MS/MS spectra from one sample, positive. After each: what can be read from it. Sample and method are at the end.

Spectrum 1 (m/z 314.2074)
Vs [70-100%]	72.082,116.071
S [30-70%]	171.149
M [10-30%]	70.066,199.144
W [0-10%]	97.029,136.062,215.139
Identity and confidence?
[M+H]+ of C15H27N3O4; a weak lead is Val-Val-Pro, CC(C)C(N)C(=O)NC(C(=O)N1CCCC1C(=O)O)C(C)C or something close to it. Likely class: Carboxylic acids and derivatives. Retention 7.4 min.
Ranked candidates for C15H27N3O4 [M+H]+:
Val-Val-Pro, CC(C)C(N)C(=O)NC(C(=O)N1CCCC1C(=O)O)C(C)C 0.61
other 0.39
Peak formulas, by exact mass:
70.066 C4H8N+
72.082 C4H10N+
116.071 C5H10NO2+
171.149 C9H19N2O+
199.144 C10H19N2O2+

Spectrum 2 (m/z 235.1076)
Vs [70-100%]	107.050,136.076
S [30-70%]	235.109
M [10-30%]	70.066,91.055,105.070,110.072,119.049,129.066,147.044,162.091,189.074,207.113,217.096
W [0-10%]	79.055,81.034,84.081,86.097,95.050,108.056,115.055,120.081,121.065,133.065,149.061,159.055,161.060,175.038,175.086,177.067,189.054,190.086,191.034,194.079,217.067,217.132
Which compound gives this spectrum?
[M+H]+ of C12H14N2O3; a weak lead is cyclo(L-Tyr-Ala), CC1NC(=O)C(Cc2ccc(O)cc2)NC1=O or something close to it. Retention 7.4 min.
Ranked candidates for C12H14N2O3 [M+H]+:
cyclo(L-Tyr-Ala), CC1NC(=O)C(Cc2ccc(O)cc2)NC1=O 0.63
CC(O)C1=NC(Cc2ccc(O)cc2)C(=O)N1 (in silico) 0.03
other 0.34
Peak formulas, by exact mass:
70.066 C4H8N+
79.055 C6H7+
81.034 C5H5O+
84.081 C5H10N+
91.055 C7H7+
95.050 C6H7O+
105.070 C8H9+
107.050 C7H7O+
119.049 C8H7O+
120.081 C8H10N+
121.065 C8H9O+
129.066 C5H9N2O2+
133.065 C9H9O+
136.076 C8H10NO+ (C4H5NO2 lost)
147.044 C9H7O2+ (C3H8N2O lost)
149.061 C9H9O2+ (C3H6N2O lost)
159.055 C9H7N2O+ (C3H8O2 lost)
161.060 C10H9O2+ (C2H6N2O lost)
162.091 C10H12NO+ (C2H3NO2 lost)
175.038 C10H7O3+ (C2H8N2 lost)
175.086 C10H11N2O+ (C2H4O2 lost)
177.067 C9H9N2O2+ (C3H6O lost)
189.054 C11H9O3+ (CH6N2 lost)
190.086 C11H12NO2+ (CH3NO lost)
207.113 C11H15N2O2+ (CO lost)
235.109 C12H15N2O3+ precursor

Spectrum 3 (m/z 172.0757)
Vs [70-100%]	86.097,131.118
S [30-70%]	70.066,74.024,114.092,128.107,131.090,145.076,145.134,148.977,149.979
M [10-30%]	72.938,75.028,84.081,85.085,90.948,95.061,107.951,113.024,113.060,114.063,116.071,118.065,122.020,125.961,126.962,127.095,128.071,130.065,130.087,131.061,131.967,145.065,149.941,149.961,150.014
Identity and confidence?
Ion formula probably C11H10NO+. May be an in-source fragment. Some main peaks are unassigned, so the spectrum may be mixed. Retention 7.4 min.

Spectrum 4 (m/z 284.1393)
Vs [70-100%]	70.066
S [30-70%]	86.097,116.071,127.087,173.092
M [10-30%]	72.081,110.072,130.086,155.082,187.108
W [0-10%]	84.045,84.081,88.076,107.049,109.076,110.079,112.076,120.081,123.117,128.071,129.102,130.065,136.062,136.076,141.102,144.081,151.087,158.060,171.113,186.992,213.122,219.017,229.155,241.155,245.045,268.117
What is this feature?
Ion formula probably C16H18N3O2+. May be an in-source fragment. Retention 7.4 min.
Peak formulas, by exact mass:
70.066 C4H8N+
72.081 C4H10N+
84.045 C4H6NO+
84.081 C5H10N+
86.097 C5H12N+
109.076 C6H9N2+
110.072 C5H8N3+
116.071 C5H10NO2+
127.087 C6H11N2O+
128.071 C6H10NO2+
129.102 C6H13N2O+
130.065 C9H8N+
130.086 C6H12NO2+
151.087 C8H11N2O+
155.082 C7H11N2O2+
158.060 C10H8NO+

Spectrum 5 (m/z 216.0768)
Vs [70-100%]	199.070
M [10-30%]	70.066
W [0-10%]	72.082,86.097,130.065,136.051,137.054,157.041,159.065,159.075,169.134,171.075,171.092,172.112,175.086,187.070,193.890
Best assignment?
Unknown. Retention 7.4 min.

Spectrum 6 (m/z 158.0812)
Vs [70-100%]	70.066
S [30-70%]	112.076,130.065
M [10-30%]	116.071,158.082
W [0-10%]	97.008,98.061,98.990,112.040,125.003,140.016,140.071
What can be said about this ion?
Likely N-acetylproline, CC(=O)N1CCCC1C(=O)O (C7H11NO3, [M+H]+). Retention 7.5 min.
Ranked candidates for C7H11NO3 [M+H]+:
N-acetylproline, CC(=O)N1CCCC1C(=O)O 0.80
other 0.20
Peak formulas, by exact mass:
70.066 C4H8N+ pyrrolinium (proline/pyrrolidine immonium)
98.061 C5H8NO+ (C2H4O2 lost)
112.076 C6H10NO+ (CH2O2 lost)
116.071 C5H10NO2+ (C2H2O lost)
140.071 C7H10NO2+ (H2O lost)
158.082 C7H12NO3+ precursor

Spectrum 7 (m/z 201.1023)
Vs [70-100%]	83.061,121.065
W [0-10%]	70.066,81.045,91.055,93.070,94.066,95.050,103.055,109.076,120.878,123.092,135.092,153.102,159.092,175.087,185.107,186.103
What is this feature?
Ion formula probably C12H13N2O+. Another ion of the same compound would help confirm this. Retention 7.5 min.
Peak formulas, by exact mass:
83.061 C4H7N2+
91.055 C7H7+
93.070 C7H9+
103.055 C8H7+ (C4H6N2O lost)
109.076 C6H9N2+ (C6H4O lost)
121.065 C8H9O+ (C4H4N2 lost)
159.092 C10H11N2+ (C2H2O lost)

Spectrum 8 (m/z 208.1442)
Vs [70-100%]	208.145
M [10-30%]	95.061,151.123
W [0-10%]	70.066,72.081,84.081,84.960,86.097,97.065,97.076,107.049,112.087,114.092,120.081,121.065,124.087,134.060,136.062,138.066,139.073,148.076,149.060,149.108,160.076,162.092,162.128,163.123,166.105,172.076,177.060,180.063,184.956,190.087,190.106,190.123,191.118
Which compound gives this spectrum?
Likely formula C11H17N3O ([M+H]+, ion C11H18N3O+). Retention 7.5 min.
Peak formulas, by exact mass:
70.066 C4H8N+
95.061 C5H7N2+
107.049 C7H7O+
112.087 C5H10N3+ (C6H8O lost)
114.092 C6H12NO+ (C5H6N2 lost)
148.076 C9H10NO+ (C2H8N2 lost)
149.108 C9H13N2+ (C2H5NO lost)
151.123 C9H15N2+ (C2H3NO lost)
162.092 C10H12NO+ (CH6N2 lost)
208.145 C11H18N3O+ precursor

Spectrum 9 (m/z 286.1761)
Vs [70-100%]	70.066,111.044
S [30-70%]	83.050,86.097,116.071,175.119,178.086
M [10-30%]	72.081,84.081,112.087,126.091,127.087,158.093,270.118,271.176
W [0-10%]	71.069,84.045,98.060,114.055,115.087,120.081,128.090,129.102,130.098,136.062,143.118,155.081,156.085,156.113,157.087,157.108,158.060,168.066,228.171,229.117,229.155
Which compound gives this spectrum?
Likely formula C13H23N3O4 ([M+H]+, ion C13H24N3O4+). Retention 7.5 min.
Peak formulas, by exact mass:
70.066 C4H8N+
72.081 C4H10N+
83.050 C5H7O+
84.045 C4H6NO+
84.081 C5H10N+
86.097 C5H12N+
98.060 C5H8NO+
111.044 C6H7O2+
112.087 C5H10N3+
114.055 C5H8NO2+
115.087 C5H11N2O+
116.071 C5H10NO2+
120.081 C8H10N+
126.091 C7H12NO+
127.087 C6H11N2O+
130.098 C5H12N3O+
143.118 C7H15N2O+
155.081 C7H11N2O2+
156.113 C7H14N3O+
157.087 C8H13O3+
158.060 C10H8NO+
158.093 C6H12N3O2+
168.066 C8H10NO3+
178.086 C10H12NO2+
228.171 C11H22N3O2+ (C2H2O2 lost)
229.155 C11H21N2O3+ (C2H3NO lost)

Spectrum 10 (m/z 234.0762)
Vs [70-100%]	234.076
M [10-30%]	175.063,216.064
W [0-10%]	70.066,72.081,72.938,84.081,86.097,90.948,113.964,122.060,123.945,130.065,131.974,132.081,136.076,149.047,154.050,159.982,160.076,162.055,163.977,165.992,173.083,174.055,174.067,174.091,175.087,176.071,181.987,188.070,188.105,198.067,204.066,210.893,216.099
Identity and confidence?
Likely formula C12H11NO4 ([M+H]+, ion C12H12NO4+). Retention 7.5 min.

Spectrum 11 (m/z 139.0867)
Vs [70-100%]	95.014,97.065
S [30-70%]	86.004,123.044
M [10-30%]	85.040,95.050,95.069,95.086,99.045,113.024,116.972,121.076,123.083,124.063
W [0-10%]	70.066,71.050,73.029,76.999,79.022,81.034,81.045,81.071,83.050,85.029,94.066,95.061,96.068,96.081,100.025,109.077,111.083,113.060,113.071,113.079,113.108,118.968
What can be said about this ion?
Ion formula probably C7H11N2O+. Some main peaks are unassigned, so the spectrum may be mixed. Retention 7.5 min.

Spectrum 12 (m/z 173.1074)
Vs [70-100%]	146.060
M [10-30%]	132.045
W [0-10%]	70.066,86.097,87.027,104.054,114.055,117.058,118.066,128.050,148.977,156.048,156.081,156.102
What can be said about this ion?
Ion formula probably C11H13N2+. Some main peaks are unassigned, so the spectrum may be mixed. Retention 7.5 min.

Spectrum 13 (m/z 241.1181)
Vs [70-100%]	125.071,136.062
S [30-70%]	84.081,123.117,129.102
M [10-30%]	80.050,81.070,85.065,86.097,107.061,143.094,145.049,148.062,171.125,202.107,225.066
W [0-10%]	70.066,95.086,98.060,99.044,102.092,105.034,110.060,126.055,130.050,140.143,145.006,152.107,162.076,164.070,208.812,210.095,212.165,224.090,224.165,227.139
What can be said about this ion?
Ion formula probably C11H17N2O4+. Retention 7.5 min.
Peak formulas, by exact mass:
70.066 C4H8N+
80.050 C5H6N+
81.070 C6H9+
84.081 C5H10N+
85.065 C5H9O+
86.097 C5H12N+
95.086 C7H11+
99.044 C5H7O2+
102.092 C5H12NO+
105.034 C7H5O+
107.061 C6H7N2+
123.117 C9H15+
125.071 C6H9N2O+
126.055 C6H8NO2+
129.102 C6H13N2O+
130.050 C5H8NO3+
145.049 C6H9O4+ (C5H8N2 lost)
148.062 C5H10NO4+ (C6H7N lost)
164.070 C9H10NO2+ (C2H7NO2 lost)
202.107 C9H16NO4+ (C2HN lost)

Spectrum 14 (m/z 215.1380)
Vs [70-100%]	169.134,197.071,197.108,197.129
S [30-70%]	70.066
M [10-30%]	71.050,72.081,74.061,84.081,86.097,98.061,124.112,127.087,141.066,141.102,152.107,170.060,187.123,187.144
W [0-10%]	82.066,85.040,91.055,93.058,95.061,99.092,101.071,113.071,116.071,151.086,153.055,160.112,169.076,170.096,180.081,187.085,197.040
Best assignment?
Precursor loses H2O to 197.129, CO to 187.144, CH2O2 to 169.134. Small ions: 169.134 C9H17N2O+, 152.107 C9H14NO+, 141.102 C7H13N2O+, 141.066 C6H9N2O2+, 127.087 C6H11N2O+, 124.112 C8H14N+, 116.071 C5H10NO2+, 113.071 C5H9N2O+, 101.071 C4H9N2O+, 99.092 C5H11N2+, 98.061 C5H8NO+, 95.061 C5H7N2+, 86.097 C5H12N+, 85.040 C3H5N2O+, 84.081 C5H10N+, 82.066 C5H8N+, 74.061 C3H8NO+, 72.081 C4H10N+, 71.050 C4H7O+. Possible markers: 86.097 (leucine or isoleucine immonium). Retention 7.5 min.

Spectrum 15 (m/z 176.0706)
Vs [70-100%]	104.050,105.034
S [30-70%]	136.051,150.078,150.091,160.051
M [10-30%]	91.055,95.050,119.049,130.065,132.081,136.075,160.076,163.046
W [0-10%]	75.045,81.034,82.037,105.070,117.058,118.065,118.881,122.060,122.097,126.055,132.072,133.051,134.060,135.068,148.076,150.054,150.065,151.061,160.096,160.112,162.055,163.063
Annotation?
Ion formula probably C10H10NO2+. May be an in-source fragment. Retention 7.6 min.
Peak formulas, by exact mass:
81.034 C5H5O+ (C5H5NO lost)
91.055 C7H7+ (C3H3NO2 lost)
95.050 C6H7O+ (C4H3NO lost)
104.050 C7H6N+ (C3H4O2 lost)
105.034 C7H5O+ (C3H5NO lost)
105.070 C8H9+ (C2HNO2 lost)
118.065 C8H8N+ (C2H2O2 lost)
119.049 C8H7O+ (C2H3NO lost)
122.060 C7H8NO+ (C3H2O lost)
126.055 C6H8NO2+ (C4H2 lost)
130.065 C9H8N+ (CH2O2 lost)
132.081 C9H10N+ (CO2 lost)
134.060 C8H8NO+ (C2H2O lost)
148.076 C9H10NO+ (CO lost)

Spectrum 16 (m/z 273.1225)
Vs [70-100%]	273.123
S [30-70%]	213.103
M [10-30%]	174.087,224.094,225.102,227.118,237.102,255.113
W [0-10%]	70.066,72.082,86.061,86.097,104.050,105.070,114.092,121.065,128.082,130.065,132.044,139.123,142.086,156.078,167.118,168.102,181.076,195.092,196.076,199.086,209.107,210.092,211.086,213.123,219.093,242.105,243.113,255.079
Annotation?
Ion formula probably C15H17N2O3+. Retention 7.6 min.
Peak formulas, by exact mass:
70.066 C4H8N+
72.082 C4H10N+
86.061 C4H8NO+
86.097 C5H12N+
104.050 C7H6N+
105.070 C8H9+
114.092 C6H12NO+
121.065 C8H9O+
130.065 C9H8N+
132.044 C8H6NO+
142.086 C7H12NO2+
168.102 C9H14NO2+
181.076 C12H9N2+ (C3H8O3 lost)
195.092 C13H11N2+ (C2H6O3 lost)
196.076 C13H10NO+ (C2H7NO2 lost)
199.086 C12H11N2O+ (C3H6O2 lost)
209.107 C14H13N2+ (CH2O2 + H2O lost)
210.092 C14H12NO+ (CH5NO2 lost)
211.086 C13H11N2O+ (C2H6O2 lost)
213.103 C13H13N2O+ (C2H4O2 lost)
219.093 C15H11N2+ (3 H2O lost)
224.094 C14H12N2O+•
225.102 C14H13N2O+ (CH4O2 lost)
227.118 C14H15N2O+ (CH2O2 lost)
237.102 C15H13N2O+ (2 H2O lost)
243.113 C14H15N2O2+ (CH2O lost)
255.113 C15H15N2O2+ (H2O lost)
273.123 C15H17N2O3+ precursor

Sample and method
Acquired on: Q Exactive
Run type: medium control
Extract: methanol
Medium: MYM
Project: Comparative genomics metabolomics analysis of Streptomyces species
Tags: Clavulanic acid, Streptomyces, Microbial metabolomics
